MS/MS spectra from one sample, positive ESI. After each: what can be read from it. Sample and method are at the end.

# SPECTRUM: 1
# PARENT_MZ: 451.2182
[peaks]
86.0965 : 198 = C5H12N+
110.0718 : 148
120.0804 : 1000 = C8H10N+
129.1019 : 229 = C6H13N2O+
136.0764 : 120
143.1183 : 407 = C7H15N2O+
147.0439 : 171 = C9H7O2+
163.0411 : 110
204.0993 : 114
220.0947 : 115
Annotation: Likely formula C21H30N4O7 ([M+H]+, ion C21H31N4O7+). This scan alone may not settle the call. Elutes at 3.6 min.

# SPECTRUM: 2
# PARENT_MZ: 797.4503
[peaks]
212.1023 : 182 = C9H14N3O3+
214.1178 : 190 = C9H16N3O3+
260.1588 : 110 = C11H22N3O4+
325.1855 : 230
326.1898 : 78
327.1991 : 78
471.2554 : 1000
472.2557 : 218 = C24H34N5O5+
651.3829 : 88
797.4506 : 148 = C35H61N10O11+ (precursor)
Annotation: Ion formula probably C35H61N10O11+. Elutes at 3.7 min.

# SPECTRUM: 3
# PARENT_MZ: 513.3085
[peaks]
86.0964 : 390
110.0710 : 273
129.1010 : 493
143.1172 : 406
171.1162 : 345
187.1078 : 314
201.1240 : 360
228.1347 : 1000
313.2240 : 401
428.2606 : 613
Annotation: Fragments with one fitting formula: 171.1162 C13H15+, 86.0964 C5H12N+. Often a marker: 86.0964 (leucine or isoleucine immonium); isomers are possible. Elutes at 3.8 min.

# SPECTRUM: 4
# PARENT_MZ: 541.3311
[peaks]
120.0792 : 246
129.1040 : 196
136.0756 : 245 = C8H10NO+
147.0762 : 486 = C5H11N2O3+
157.1329 : 324 = C8H17N2O+
185.1295 : 253
200.1374 : 242
201.1199 : 214
227.1001 : 242
244.1273 : 1000 = C10H18N3O4+
Annotation: Ion formula probably C25H45N6O7+. The call may need more than this one scan. Elutes at 3.2 min.

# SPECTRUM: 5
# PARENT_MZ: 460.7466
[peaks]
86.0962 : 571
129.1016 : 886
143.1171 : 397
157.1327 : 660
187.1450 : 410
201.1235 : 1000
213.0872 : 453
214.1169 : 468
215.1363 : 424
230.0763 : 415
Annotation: Fragments with one fitting formula: 86.0962 C5H12N+. Often a marker: 86.0962 (leucine or isoleucine immonium); isomers are possible. Elutes at 3.6 min.

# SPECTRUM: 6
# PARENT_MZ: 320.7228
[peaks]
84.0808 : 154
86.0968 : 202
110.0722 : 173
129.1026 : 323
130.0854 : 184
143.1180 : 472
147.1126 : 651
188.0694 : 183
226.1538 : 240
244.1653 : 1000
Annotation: Fragments with one fitting formula: 86.0968 C5H12N+, 84.0808 C5H10N+. Often a marker: 86.0968 (leucine or isoleucine immonium), 84.0808 (lysine or pipecolate immonium); isomers are possible. Elutes at 3.7 min.

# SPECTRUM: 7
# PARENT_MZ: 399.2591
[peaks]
84.0823 : 188
86.0962 : 322 = C5H12N+
110.0713 : 315 = C5H8N3+
116.0715 : 349
120.0818 : 184
129.1034 : 191
143.1177 : 1000 = C7H15N2O+
144.1169 : 80
155.0815 : 93 = C7H11N2O2+
229.1538 : 196 = C11H21N2O3+ loss of C8H14N2O2
Annotation: Ion formula probably C19H35N4O5+. Elutes at 3.6 min.

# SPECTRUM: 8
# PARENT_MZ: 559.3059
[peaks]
86.0960 : 281 = C5H12N+
101.0707 : 226 = C4H9N2O+
136.0768 : 222
185.1638 : 207 = C10H21N2O+
187.1069 : 356 = C8H15N2O3+
199.1792 : 228 = C11H23N2O+
201.1212 : 1000
213.0824 : 194 = C4H13N4O6+
215.1368 : 217
227.1004 : 195
Annotation: Likely formula C24H42N6O9 ([M+H]+, ion C24H43N6O9+). This scan alone may not settle the call. Elutes at 3.3 min.
Possible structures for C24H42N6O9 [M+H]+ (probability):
CC(C)CC(NC(=O)C(N)CC(N)=O)C(=O)NC(CC(=O)O)C(=O)NC(C(=O)NC(C(=O)O)C(C)C)C(C)C (in silico): 0.12
not listed: 0.88

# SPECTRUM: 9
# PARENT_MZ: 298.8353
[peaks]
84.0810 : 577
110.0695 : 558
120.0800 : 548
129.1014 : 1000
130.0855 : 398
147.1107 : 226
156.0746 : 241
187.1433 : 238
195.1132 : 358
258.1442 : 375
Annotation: Fragments with one fitting formula: 84.0810 C5H10N+. Often a marker: 84.0810 (lysine or pipecolate immonium); isomers are possible. Elutes at 3.5 min.

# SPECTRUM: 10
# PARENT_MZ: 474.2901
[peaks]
86.0959 : 454 = C5H12N+
120.0800 : 521 = C8H10N+
129.1012 : 615 = C6H13N2O+
143.1164 : 537
169.1347 : 468
187.1442 : 848 = C9H19N2O2+
212.1026 : 1000 = C9H14N3O3+
215.1400 : 557 = C13H17N3+•
229.1537 : 461 = C11H21N2O3+
230.1150 : 928
Annotation: Ion formula probably C21H40N5O7+. The call may need more than this one scan. Elutes at 3.4 min.

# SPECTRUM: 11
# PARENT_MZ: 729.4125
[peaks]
201.1223 : 101 = C9H17N2O3+
212.1018 : 139 = C9H14N3O3+
229.1511 : 68
230.1131 : 60
232.1273 : 102 = C9H18N3O4+
270.1447 : 176
312.1562 : 65
329.1808 : 1000
330.1833 : 148
729.4160 : 102 = C32H57N8O11+ (precursor)
Annotation: Likely formula C32H56N8O11 ([M+H]+, ion C32H57N8O11+). Likely class: Polypeptides. Elutes at 3.6 min.

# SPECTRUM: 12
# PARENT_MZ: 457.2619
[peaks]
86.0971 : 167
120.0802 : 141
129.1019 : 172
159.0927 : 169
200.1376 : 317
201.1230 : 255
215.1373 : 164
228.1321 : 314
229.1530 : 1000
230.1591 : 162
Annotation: Fragments with one fitting formula: 120.0802 C8H10N+, 86.0971 C5H12N+. Often a marker: 86.0971 (leucine or isoleucine immonium); isomers are possible. Elutes at 3.5 min.

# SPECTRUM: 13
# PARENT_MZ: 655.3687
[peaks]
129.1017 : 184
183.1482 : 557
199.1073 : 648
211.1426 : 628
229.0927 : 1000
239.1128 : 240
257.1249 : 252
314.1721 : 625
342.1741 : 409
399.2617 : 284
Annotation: Unknown. Elutes at 3.2 min.

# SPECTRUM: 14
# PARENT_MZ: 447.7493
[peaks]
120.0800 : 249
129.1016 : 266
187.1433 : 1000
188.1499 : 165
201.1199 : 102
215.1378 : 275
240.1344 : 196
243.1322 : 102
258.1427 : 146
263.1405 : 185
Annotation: Fragments with one fitting formula: 120.0800 C8H10N+. Often a marker: 120.0800 (phenylalanine immonium); isomers are possible. Elutes at 3.5 min.

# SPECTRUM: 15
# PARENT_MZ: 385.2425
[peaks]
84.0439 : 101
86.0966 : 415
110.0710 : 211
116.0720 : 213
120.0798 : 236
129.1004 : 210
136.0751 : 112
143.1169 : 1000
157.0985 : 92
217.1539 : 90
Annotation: Fragments with one fitting formula: 120.0798 C8H10N+, 86.0966 C5H12N+, 84.0439 C4H6NO+. Often a marker: 120.0798 (phenylalanine immonium), 86.0966 (leucine or isoleucine immonium); isomers are possible. Elutes at 3.3 min.

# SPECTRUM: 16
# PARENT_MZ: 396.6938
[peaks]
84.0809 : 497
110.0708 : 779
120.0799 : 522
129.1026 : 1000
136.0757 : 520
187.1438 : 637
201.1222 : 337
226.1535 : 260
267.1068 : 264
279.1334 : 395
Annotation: Fragments with one fitting formula: 136.0757 C8H10NO+, 129.1026 C6H13N2O+, 120.0799 C8H10N+, 84.0809 C5H10N+. Often a marker: 136.0757 (tyrosine immonium), 120.0799 (phenylalanine immonium), 84.0809 (lysine or pipecolate immonium); isomers are possible. Elutes at 3.8 min.

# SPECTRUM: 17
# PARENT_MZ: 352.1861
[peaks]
84.0809 : 176 = C5H10N+
110.0721 : 257
119.0478 : 134 = C8H7O+
120.0793 : 1000 = C8H10N+
129.1000 : 258
130.0863 : 188 = C6H12NO2+
136.0746 : 476 = C8H10NO+
141.1039 : 180
159.1130 : 594 = C7H15N2O2+ loss of C10H11NO3
207.1116 : 144 = C11H15N2O2+ loss of C6H11NO3
Annotation: Ion formula probably C17H26N3O5+. Elutes at 3.2 min.
Possible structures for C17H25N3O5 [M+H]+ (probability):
Val-Ser-Phe, CC(C)C(N)C(=O)NC(CO)C(=O)NC(Cc1ccccc1)C(=O)O: 0.16
Phe-Ser-Val, CC(C)C(NC(=O)C(CO)NC(=O)C(N)Cc1ccccc1)C(=O)O: 0.06
Ser-Val-Phe, CC(C)C(NC(=O)C(N)CO)C(=O)NC(Cc1ccccc1)C(=O)O: 0.05
Ser-Phe-Val, CC(C)C(NC(=O)C(Cc1ccccc1)NC(=O)C(N)CO)C(=O)O: 0.04
CC(C)C(NC(=O)C(O)CN)C(=O)NC(Cc1ccccc1)C(=O)O: 0.03
not listed: 0.66

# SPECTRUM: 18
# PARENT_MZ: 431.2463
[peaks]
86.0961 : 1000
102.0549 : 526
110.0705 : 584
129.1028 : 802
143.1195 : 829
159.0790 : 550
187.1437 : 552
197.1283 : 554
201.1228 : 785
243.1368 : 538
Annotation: Fragments with one fitting formula: 129.1028 C6H13N2O+, 110.0705 C5H8N3+, 102.0549 C4H8NO2+, 86.0961 C5H12N+. Often a marker: 110.0705 (histidine immonium), 86.0961 (leucine or isoleucine immonium); isomers are possible. Elutes at 3.3 min.

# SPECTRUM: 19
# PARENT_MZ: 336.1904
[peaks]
84.0808 : 286 = C5H10N+
103.0536 : 117 = C8H7+
110.0713 : 314 = C5H8N3+
120.0811 : 1000 = C8H10N+
121.0839 : 113
129.1014 : 498 = C6H13N2O+
136.0769 : 214
143.1178 : 297 = C7H15N2O+ loss of C10H11NO3
159.0886 : 128
175.0352 : 109
Annotation: Likely formula C17H25N3O4 ([M+H]+, ion C17H26N3O4+). Elutes at 3.2 min.
Possible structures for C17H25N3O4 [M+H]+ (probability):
Phe-Gly-Ile, CCC(C)C(NC(=O)CNC(=O)C(N)Cc1ccccc1)C(=O)O: 0.16
Phe-Gly-Leu, CC(C)CC(NC(=O)CNC(=O)C(N)Cc1ccccc1)C(=O)O: 0.05
CC(=O)NC(Cc1ccccc1)C(=O)NC(CCCCN)C(=O)O: 0.05
Gly-Leu-Phe, CC(C)CC(NC(=O)CN)C(=O)NC(Cc1ccccc1)C(=O)O: 0.05
not listed: 0.69

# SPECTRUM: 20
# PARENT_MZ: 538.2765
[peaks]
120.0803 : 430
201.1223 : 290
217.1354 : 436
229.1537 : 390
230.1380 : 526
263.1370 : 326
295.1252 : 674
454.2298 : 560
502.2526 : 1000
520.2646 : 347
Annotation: Mass differences fit H2O to 520.2646, 2 H2O to 502.2526. Fragments with one fitting formula: 120.0803 C8H10N+. Often a marker: 120.0803 (phenylalanine immonium); isomers are possible. Elutes at 3.6 min.

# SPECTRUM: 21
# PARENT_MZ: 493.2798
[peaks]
120.0815 : 258
129.1013 : 230 = C6H13N2O+
147.0755 : 245 = C5H11N2O3+
215.1398 : 280 = C13H17N3+•
229.1532 : 995 = C11H21N2O3+
237.1263 : 181 = C17H17O+
263.1400 : 174 = C17H17N3+•
279.1338 : 546 = C14H19N2O4+
280.1362 : 260
493.2803 : 1000 = C28H37N4O4+ (precursor)
Annotation: Likely formula C28H36N4O4 ([M+H]+, ion C28H37N4O4+). This scan alone may not settle the call. Elutes at 3.4 min.
Possible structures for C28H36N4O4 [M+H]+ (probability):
O=C1C2c3cc(ccc3OC2c2ccc(O)cc2)C2CC(O)=NCCCN1CCCCNCCCN2: 0.22
O=C1CC2NCCCNCCCCN(CCCN1)C(=O)C=Cc1ccc(O)c(c1)Oc1ccc2cc1: 0.12
O=C1CC2NCCCNCCCCN(CCCN1)C(=O)C1c3c(cccc32)OC1c1ccc(O)cc1: 0.12
not listed: 0.54

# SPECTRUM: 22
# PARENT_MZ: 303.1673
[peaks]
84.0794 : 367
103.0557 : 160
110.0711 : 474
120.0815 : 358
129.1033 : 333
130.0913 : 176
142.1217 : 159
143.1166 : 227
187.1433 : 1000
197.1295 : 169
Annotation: Not annotated. Elutes at 3.5 min.

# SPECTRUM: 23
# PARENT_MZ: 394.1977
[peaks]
86.0970 : 554 = C5H12N+
102.0558 : 355
110.0736 : 472
114.0917 : 401 = C6H12NO+
120.0801 : 867 = C8H10N+
128.1059 : 1000 = C7H14NO+
129.1046 : 426
136.0746 : 622 = C8H10NO+
188.0735 : 311
230.1411 : 375 = C14H18N2O+•
Annotation: Likely formula C19H27N3O6 ([M+H]+, ion C19H28N3O6+). This scan alone may not settle the call. Elutes at 3.3 min.

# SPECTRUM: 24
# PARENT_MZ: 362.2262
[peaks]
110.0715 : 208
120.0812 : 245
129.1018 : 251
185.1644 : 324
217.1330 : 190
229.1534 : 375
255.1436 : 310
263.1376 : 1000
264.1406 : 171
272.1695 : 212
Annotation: Fragments with one fitting formula: 120.0812 C8H10N+. Often a marker: 120.0812 (phenylalanine immonium); isomers are possible. Elutes at 3.2 min.

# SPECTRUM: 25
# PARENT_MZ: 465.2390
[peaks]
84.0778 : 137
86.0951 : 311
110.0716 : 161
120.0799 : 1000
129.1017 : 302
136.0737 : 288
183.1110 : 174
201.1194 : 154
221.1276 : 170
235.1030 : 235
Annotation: Fragments with one fitting formula: 120.0799 C8H10N+, 86.0951 C5H12N+. Often a marker: 120.0799 (phenylalanine immonium), 86.0951 (leucine or isoleucine immonium); isomers are possible. Elutes at 3.4 min.

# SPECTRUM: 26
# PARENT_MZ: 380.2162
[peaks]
86.0970 : 226 = C5H12N+
110.0707 : 228 = C5H8N3+
129.1024 : 433 = C6H13N2O+
132.0776 : 175
159.0926 : 433
170.0573 : 532 = C8H10O4+•
187.1449 : 1000
215.1377 : 186 = C10H19N2O3+ loss of C9H11NO2
244.1634 : 313 = C11H22N3O3+ loss of C8H8O2
272.1756 : 179 = C16H22N3O+ loss of C3H8O4
Annotation: Composition C19H30N3O5+; not identified further. Likely class: Polypeptides. This scan alone may not settle the call. Elutes at 3.5 min.

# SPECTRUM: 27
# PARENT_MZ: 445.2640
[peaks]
86.0959 : 461 = C5H12N+
110.0700 : 169 = C5H8N3+
120.0817 : 226
129.1017 : 222 = C6H13N2O+
132.1022 : 169 = C6H14NO2+
187.1073 : 677 = C8H15N2O3+
197.1288 : 216 = C10H17N2O2+
201.1224 : 1000 = C9H17N2O3+
229.1191 : 300 = C13H15N3O+•
243.1297 : 170 = C6H19N4O6+
Annotation: Likely formula C20H36N4O7 ([M+H]+, ion C20H37N4O7+). Elutes at 3.3 min.

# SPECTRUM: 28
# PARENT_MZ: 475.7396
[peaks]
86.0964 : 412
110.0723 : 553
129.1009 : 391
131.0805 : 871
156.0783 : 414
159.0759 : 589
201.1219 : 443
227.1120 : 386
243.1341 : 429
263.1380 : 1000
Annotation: Fragments with one fitting formula: 131.0805 C5H11N2O2+, 86.0964 C5H12N+. Often a marker: 86.0964 (leucine or isoleucine immonium); isomers are possible. Elutes at 3.7 min.

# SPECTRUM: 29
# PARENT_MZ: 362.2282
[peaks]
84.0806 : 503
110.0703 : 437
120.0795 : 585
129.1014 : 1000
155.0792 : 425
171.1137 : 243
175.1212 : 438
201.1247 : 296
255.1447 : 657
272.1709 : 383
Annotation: Fragments with one fitting formula: 120.0795 C8H10N+, 110.0703 C5H8N3+, 84.0806 C5H10N+. Often a marker: 120.0795 (phenylalanine immonium), 110.0703 (histidine immonium), 84.0806 (lysine or pipecolate immonium); isomers are possible. Elutes at 3.6 min.

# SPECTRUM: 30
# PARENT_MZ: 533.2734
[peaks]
129.1037 : 208
143.1172 : 1000 = C7H15N2O+
169.0985 : 164
171.1113 : 510 = C8H15N2O2+
173.1292 : 129
186.1230 : 656 = C8H16N3O2+
201.1217 : 236 = C9H17N2O3+
214.1173 : 170 = C9H16N3O3+
215.1357 : 241
285.1555 : 435 = C12H21N4O4+
Annotation: Ion formula probably C22H41N6O7S+. Elutes at 3.4 min.

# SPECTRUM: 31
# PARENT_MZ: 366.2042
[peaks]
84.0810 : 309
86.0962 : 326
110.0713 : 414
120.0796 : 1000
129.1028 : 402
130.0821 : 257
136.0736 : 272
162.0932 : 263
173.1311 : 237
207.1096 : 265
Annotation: Fragments with one fitting formula: 173.1311 C13H17+, 120.0796 C8H10N+, 86.0962 C5H12N+, 84.0810 C5H10N+. Often a marker: 120.0796 (phenylalanine immonium), 86.0962 (leucine or isoleucine immonium), 84.0810 (lysine or pipecolate immonium); isomers are possible. Elutes at 3.6 min.

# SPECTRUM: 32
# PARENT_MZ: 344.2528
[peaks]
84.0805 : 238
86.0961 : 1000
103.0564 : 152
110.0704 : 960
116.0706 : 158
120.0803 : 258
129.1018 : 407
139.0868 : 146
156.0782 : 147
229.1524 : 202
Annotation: Fragments with one fitting formula: 139.0868 C7H11N2O+, 120.0803 C8H10N+, 116.0706 C5H10NO2+, 110.0704 C5H8N3+, 86.0961 C5H12N+, 84.0805 C5H10N+. Often a marker: 120.0803 (phenylalanine immonium), 110.0704 (histidine immonium), 86.0961 (leucine or isoleucine immonium); isomers are possible. Candidate ion formulas, none certain: C17H34N3O4+, score 0.14. Elutes at 3.5 min.

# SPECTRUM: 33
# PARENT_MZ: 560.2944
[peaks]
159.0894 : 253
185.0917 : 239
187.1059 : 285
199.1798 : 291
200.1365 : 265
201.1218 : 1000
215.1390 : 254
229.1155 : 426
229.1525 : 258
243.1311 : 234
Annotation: No annotation. Elutes at 3.4 min.

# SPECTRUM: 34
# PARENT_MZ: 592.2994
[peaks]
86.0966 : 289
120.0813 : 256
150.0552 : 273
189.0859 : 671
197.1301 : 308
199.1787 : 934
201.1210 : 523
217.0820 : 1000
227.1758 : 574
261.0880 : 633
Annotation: Fragments with one fitting formula: 120.0813 C8H10N+, 86.0966 C5H12N+. Often a marker: 120.0813 (phenylalanine immonium), 86.0966 (leucine or isoleucine immonium); isomers are possible. Elutes at 3.4 min.

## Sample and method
Organism: Mus musculus
Mass spectrometer: maXis
This injection: material: duodenum; extract: methanol-water (7:3); background: antibiotic treated (ampicillin, vancomycin, neomycin, metronidazole); treatment: vehicle gavage; health: healthy; method: C18 reverse phase, ESI positive, maXis Impact HD
Project: Antibiotic Mice All Tissue
Tags: Antibiotics, Bile Acids, Mice tissue
